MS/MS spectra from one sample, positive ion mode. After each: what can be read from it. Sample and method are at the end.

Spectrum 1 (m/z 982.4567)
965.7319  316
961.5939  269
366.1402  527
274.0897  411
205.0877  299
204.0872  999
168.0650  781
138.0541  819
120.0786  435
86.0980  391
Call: Small ions: 86.0980 C5H12N+. No confident formula. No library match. Elutes at 3.6 min.

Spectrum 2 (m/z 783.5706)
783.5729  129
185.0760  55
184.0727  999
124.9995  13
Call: Likely the lipid PC 36:4 (C44H80NO8P, [M+H]+). What was isolated is the M+1 isotope of that ion. Estimated probability 0.82. Elutes at 5.5 min.

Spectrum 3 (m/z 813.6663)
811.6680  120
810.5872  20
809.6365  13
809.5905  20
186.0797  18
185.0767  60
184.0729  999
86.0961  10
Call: Tentatively the lipid SM 42:3;O2 (C47H91N2O6P, [M+H]+). What was isolated is the M+2 isotope of that ion. Estimated probability 0.59. Elutes at 5.6 min.

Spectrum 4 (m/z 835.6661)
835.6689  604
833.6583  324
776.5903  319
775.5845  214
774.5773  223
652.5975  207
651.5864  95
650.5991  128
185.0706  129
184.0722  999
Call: Best ion formula, uncertain: C49H92N2O6P+. Estimated probability 0.58. Elutes at 6.0 min.
Annotated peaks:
- 835.6689 = C49H92N2O6P+ precursor
- 776.5903 = C46H83NO6P+
- 184.0722 = C5H15NO4P+

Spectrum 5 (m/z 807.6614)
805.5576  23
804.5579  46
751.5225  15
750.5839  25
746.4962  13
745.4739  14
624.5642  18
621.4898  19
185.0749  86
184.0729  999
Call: Best ion formula, uncertain: C44H92N2O8P+. Estimated probability 0.85. Elutes at 6.0 min.
Annotated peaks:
- 184.0729 = C5H15NO4P+

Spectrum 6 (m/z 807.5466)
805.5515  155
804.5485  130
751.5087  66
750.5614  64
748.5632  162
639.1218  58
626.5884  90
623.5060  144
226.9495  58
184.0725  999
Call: Best ion formula, uncertain: C45H77NO9P+. What was isolated is the M+1 isotope of that ion. Estimated probability 0.53. Elutes at 6.6 min.

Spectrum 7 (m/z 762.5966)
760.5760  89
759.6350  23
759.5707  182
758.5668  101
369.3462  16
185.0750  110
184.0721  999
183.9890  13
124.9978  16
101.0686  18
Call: Likely the lipid PC 34:0 (C42H84NO8P, [M+H]+). Estimated probability 0.89. Elutes at 6.7 min.
Annotated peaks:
- 184.0721 = C5H15NO4P+

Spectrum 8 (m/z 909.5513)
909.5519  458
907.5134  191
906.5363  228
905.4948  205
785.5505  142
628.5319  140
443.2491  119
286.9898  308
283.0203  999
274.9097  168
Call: Best ion formula, uncertain: C47H83NaO13P+. Estimated probability 0.58. Elutes at 7.5 min.
Annotated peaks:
- 909.5519 = C47H83NaO13P+ precursor
- 274.9097 = C3O13P+

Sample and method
Sample origin: Homo sapiens
Mass spectrometer: maXis
Study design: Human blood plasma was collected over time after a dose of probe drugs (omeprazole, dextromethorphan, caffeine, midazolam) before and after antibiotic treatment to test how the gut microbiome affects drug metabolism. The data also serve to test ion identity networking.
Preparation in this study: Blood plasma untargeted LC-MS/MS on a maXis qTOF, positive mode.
This injection: treatment: probe drugs (omeprazole, dextromethorphan, caffeine, midazolam); time: 480 min after dosing; clinical group: after antibiotics; material: blood plasma; method: LC-MS/MS positive mode maXis
Title: INN - Drug Metabolism Blood
